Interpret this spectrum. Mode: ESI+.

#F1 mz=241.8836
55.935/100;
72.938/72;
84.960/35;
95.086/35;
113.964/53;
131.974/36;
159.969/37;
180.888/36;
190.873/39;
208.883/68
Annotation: Reads as inorganic or metal-containing ion. It comes off at 6.4 min.

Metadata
Source: Mus musculus
Instrument: Q Exactive
Preparation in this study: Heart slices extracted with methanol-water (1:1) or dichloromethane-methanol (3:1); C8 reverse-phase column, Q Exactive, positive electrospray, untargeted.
Sample metadata: material: heart slices; extract: methanol-water (1:1); method: C8 column, positive mode, Q Exactive; latitude and longitude as deposited: 35.19 N, 97.44 W
Title: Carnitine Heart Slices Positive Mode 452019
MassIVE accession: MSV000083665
